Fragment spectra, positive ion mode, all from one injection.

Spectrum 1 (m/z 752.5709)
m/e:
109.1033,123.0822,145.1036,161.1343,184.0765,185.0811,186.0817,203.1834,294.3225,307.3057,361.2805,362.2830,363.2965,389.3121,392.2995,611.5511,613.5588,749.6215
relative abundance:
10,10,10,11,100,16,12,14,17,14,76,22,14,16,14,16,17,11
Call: Neutral losses: C2H8NO4P to 611.5511. RT 11.3 min.

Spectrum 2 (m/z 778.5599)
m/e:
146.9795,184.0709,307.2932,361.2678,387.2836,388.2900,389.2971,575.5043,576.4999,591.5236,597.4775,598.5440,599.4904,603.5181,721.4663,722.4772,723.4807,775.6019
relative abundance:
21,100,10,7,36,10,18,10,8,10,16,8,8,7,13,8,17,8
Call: Best ion formula, uncertain: C41H81NO10P+. This scan alone may not settle the call. RT 10.0 min.
Fragment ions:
- 146.9795 C3HNO6+•
- 603.5181 C35H71O7+

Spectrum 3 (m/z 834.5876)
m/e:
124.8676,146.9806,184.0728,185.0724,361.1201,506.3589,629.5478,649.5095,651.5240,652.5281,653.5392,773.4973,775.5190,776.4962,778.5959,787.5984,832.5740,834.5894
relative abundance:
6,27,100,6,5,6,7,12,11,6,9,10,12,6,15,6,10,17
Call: No confident match or formula. RT 9.9 min.

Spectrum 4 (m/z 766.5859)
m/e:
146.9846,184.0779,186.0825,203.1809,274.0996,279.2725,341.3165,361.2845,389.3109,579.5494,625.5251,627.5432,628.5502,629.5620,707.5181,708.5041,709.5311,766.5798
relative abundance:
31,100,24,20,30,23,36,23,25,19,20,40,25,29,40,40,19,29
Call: No annotation. RT 10.8 min.

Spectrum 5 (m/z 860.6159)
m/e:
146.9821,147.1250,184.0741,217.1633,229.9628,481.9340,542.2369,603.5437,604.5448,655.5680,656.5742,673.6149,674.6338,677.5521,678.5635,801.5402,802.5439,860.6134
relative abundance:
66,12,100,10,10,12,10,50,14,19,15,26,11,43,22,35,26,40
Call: A weak lead: PC 42:7, C50H86NO8P, [M+H]+. RT 12.2 min.
Fragment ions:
- 801.5402 C47H78O8P+ loss of C3H9N
- 802.5439 C47H79O8P+•
- 860.6134 precursor

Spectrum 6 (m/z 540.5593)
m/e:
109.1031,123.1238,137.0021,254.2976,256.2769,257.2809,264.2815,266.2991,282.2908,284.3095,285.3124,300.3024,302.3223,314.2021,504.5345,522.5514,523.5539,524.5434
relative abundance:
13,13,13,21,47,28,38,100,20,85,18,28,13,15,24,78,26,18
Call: Neutral losses: 2 H2O to 504.5345. RT 13.0 min.

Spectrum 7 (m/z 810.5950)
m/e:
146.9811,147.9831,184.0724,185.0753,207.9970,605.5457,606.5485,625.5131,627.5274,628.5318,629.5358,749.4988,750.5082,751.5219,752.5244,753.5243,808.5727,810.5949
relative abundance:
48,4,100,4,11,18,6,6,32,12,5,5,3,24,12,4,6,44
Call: A weak lead: PC 38:4, C46H84NO8P, [M+H]+. This scan alone may not settle the call. RT 12.4 min.
Fragment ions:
- 605.5457 C39H73O4+
- 751.5219 C43H76O8P+ loss of C3H9N
- 810.5949 precursor

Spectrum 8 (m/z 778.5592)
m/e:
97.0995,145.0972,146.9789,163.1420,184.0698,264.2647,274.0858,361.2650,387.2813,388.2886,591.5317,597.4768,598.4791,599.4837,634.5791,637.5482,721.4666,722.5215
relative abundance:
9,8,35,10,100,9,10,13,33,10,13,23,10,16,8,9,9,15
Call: Best ion formula, uncertain: C41H81NO10P+. RT 9.8 min.
Fragment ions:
- 146.9789 C3HNO6+•
- 591.5317 C38H71O4+
- 599.4837 C35H67O7+
- 637.5482 C36H78O6P+

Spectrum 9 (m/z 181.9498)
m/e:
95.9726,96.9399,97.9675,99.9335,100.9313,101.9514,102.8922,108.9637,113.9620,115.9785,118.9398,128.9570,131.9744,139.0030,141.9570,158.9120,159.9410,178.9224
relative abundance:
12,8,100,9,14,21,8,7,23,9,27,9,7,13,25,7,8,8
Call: Reads as inorganic or metal-containing ion. This scan alone may not settle the call. RT 16.7 min.

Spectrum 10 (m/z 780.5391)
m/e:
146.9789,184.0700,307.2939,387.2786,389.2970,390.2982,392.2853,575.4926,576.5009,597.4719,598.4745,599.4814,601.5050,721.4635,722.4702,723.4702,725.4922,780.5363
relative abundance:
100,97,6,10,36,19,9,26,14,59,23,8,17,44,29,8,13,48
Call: Neutral losses: C3H9N to 721.4635. RT 12.3 min.

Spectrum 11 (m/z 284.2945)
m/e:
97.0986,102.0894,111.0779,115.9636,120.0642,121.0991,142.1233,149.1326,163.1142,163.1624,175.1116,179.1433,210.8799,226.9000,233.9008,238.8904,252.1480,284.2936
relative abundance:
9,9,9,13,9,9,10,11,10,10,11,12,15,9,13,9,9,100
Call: Best ion formula, uncertain: C18H38NO+. RT 9.2 min.

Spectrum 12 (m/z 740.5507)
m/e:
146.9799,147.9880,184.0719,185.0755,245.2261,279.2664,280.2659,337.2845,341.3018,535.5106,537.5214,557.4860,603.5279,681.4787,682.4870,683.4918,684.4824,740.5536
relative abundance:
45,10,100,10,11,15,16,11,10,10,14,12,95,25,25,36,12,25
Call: Neutral losses: C3H9N to 681.4787. RT 10.2 min.

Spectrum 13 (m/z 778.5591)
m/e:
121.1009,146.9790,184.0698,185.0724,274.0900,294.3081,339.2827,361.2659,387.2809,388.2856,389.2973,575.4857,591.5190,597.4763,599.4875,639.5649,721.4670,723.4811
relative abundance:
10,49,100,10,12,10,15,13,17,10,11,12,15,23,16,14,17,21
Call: Best ion formula, uncertain: C41H81NO10P+. RT 9.9 min.
Fragment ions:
- 121.1009 C9H13+
- 146.9790 C3HNO6+•
- 274.0900 C11H16NO7+
- 575.4857 C33H67O7+

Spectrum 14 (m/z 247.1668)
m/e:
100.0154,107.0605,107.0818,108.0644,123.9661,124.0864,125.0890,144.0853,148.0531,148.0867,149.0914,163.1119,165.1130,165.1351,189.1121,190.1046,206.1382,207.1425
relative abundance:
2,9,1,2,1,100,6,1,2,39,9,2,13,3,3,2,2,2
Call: Best ion formula, uncertain: C12H19N6+. RT 16.3 min.
Fragment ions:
- 107.0605 C6H7N2+
- 124.0864 C6H10N3+
- 148.0867 C8H10N3+ loss of C4H9N3
- 165.1130 C8H13N4+ loss of C4H6N2

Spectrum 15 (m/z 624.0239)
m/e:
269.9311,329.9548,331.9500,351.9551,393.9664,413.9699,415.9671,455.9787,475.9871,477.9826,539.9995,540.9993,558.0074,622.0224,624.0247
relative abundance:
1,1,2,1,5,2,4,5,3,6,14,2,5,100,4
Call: Reads as inorganic or metal-containing ion. This scan alone may not settle the call. RT 10.0 min.

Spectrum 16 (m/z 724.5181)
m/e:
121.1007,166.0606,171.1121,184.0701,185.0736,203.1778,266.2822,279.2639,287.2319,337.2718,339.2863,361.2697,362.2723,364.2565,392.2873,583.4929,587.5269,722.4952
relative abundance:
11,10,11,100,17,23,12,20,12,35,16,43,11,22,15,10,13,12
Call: Best ion formula, uncertain: C39H76NNaO7P+. This ion alone may not settle the call. RT 12.3 min.
Fragment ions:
- 121.1007 C9H13+
- 166.0606 C9H10O3+•
- 203.1778 C15H23+
- 266.2822 C18H36N+
- 279.2639 C17H36NaO+
- 287.2319 C18H32NaO+

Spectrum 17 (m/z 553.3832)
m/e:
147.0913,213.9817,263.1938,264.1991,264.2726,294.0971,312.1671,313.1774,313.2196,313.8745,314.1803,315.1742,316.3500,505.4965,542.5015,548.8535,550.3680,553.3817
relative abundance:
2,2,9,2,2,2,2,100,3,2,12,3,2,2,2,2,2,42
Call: Best ion formula, uncertain: C30H58NaO5S+. RT 12.3 min.
Fragment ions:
- 313.1774 C15H30NaO3S+
- 553.3817 precursor
Candidates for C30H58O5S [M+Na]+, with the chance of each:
- Didodecyl 3,3'-sulphinylbispropionate, CCCCCCCCCCCCOC(=O)CC[S+]([O-])CCC(=O)OCCCCCCCCCCCC 37%
- not listed 63%

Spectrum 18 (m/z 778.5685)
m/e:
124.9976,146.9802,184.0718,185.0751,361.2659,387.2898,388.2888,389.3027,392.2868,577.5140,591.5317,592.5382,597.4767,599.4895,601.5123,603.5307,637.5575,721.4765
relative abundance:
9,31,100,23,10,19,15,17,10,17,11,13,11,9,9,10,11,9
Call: Not annotated. RT 10.1 min.

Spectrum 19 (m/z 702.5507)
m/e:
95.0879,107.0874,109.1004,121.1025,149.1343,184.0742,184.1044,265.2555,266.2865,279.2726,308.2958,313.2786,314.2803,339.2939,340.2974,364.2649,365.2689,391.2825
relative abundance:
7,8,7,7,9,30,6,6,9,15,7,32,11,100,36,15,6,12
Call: Small ions: 109.1004 C8H13+. RT 9.4 min.

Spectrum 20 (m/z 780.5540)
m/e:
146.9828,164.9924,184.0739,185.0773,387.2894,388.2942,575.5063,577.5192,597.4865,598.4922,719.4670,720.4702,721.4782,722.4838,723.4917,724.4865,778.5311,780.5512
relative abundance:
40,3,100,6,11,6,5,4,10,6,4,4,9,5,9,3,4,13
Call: Best ion formula, uncertain: C42H80NNaO8P+. RT 11.6 min.
Fragment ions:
- 146.9828 C4H4O4P+
- 597.4865 C39H65O4+
- 721.4782 C39H71NaO8P+ loss of C3H9N
- 723.4917 C39H73NaO8P+ loss of C3H7N
- 780.5512 precursor

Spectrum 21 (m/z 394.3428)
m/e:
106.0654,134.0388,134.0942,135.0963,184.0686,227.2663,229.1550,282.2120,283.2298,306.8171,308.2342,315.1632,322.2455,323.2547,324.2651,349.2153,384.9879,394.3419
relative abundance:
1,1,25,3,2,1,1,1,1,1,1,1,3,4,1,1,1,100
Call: Best ion formula, uncertain: C28H44N+. This scan alone may not settle the call. RT 12.3 min.

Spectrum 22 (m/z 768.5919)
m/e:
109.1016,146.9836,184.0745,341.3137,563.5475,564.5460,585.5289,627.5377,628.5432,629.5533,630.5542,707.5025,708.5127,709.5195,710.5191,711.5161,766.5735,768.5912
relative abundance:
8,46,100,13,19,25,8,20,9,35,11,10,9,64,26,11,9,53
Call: Neutral losses: C3H9N to 709.5195. Small ions: 109.1016 C8H13+. RT 11.3 min.

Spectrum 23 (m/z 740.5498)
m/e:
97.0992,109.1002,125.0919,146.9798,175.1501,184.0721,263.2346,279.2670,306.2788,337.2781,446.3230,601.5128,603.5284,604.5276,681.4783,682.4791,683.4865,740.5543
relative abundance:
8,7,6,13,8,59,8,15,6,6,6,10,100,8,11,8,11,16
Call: Neutral losses: C3H9N to 681.4783. Small ions: 109.1002 C8H13+. Ranked ion formulas (unconfirmed): C40H80NNaO7P+ (85% of fragment height). RT 10.1 min.

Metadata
Organism: Homo sapiens
MS platform: maXis
Material: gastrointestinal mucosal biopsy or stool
Method: organic extract, maXis
Project: Human dataset
